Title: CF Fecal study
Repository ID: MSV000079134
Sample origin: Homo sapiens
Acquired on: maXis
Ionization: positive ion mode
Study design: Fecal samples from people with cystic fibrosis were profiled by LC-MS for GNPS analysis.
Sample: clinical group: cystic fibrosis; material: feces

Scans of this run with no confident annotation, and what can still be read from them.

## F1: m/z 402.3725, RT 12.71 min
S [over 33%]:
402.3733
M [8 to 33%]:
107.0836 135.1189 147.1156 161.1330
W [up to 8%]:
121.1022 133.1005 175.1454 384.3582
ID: Ion formula C27H48NO+; adduct and structure open.

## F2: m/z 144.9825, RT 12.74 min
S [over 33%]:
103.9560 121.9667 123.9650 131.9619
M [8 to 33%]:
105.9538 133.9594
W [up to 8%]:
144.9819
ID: Likely inorganic or metal-containing ion. Estimated probability 0.80.

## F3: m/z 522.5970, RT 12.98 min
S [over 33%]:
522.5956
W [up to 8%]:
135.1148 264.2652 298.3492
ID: Ion formula probably C36H76N+.

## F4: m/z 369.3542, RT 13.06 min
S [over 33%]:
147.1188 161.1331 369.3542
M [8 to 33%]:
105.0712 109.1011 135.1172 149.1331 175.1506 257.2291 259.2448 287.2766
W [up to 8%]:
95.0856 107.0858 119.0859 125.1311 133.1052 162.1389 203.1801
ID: By mass alone: 135.1172 C10H15+, 119.0859 C9H11+, 109.1011 C8H13+, 107.0858 C8H11+, 95.0856 C7H11+. Formula: undetermined. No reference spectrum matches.

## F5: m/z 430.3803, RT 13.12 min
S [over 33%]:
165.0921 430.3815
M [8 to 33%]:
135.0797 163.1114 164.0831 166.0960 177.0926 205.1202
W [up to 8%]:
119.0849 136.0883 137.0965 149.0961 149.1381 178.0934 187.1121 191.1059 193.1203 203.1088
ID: By mass alone: 149.0961 C10H13O+, 137.0965 C9H13O+, 119.0849 C9H11+. Formula: undetermined. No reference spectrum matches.

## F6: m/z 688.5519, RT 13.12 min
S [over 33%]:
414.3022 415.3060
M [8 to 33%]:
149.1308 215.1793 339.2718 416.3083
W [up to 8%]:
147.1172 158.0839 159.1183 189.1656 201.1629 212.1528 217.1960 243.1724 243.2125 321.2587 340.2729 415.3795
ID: Ion formula C42H74NO6+; adduct and structure open. This scan alone may not settle the call.

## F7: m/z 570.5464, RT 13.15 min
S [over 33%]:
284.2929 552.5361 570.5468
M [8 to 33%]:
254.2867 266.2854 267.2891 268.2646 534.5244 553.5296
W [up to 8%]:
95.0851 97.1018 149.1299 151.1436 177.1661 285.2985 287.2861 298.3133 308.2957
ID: Ion formula C35H72NO4+; adduct and structure open. This scan alone may not settle the call.

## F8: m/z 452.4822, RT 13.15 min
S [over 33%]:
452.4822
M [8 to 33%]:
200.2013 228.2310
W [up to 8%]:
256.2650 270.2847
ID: Ion formula C30H62NO+; adduct and structure open.

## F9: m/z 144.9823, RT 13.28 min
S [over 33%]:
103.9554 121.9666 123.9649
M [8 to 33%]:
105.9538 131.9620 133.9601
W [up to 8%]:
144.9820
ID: Likely inorganic or metal-containing ion. Estimated probability 0.80.

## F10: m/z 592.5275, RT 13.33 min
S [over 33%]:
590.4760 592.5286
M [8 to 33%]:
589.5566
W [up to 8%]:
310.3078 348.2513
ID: Ion formula C35H71NNaO4+; adduct and structure open. Another ion of the same compound would help confirm this.

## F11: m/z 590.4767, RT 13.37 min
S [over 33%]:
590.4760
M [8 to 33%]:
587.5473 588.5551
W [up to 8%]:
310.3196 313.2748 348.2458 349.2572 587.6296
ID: Ion formula probably C34H65NNaO5+. This scan alone may not settle the call.

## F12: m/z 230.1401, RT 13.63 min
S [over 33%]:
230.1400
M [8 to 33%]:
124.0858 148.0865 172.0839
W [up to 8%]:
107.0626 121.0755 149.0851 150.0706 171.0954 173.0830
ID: Ion formula C12H16N5+; adduct and structure open. This scan alone may not settle the call.

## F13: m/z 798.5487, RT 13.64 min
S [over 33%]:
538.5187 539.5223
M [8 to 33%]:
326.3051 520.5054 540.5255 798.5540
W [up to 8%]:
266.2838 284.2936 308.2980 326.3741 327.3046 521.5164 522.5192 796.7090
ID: A weak lead: PI-Cer 34:0;O3, C40H80NO12P, [M+H]+. Estimated probability 0.60.
Peak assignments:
266.2838 = C18H36N+
284.2936 = C18H38NO+
326.3051 = C20H40NO2+
327.3046 = C24H39+
538.5187 = C34H68NO3+
798.5540 = C40H81NO12P+ (precursor)

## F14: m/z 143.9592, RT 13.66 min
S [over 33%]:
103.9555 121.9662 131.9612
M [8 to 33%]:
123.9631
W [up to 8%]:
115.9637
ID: Likely inorganic or metal-containing ion. Estimated probability 0.80.

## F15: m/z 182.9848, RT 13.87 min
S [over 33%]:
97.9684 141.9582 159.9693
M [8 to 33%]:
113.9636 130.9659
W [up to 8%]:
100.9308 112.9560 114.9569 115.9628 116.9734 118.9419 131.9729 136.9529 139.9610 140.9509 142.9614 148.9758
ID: Likely inorganic or metal-containing ion. Estimated probability 0.80.
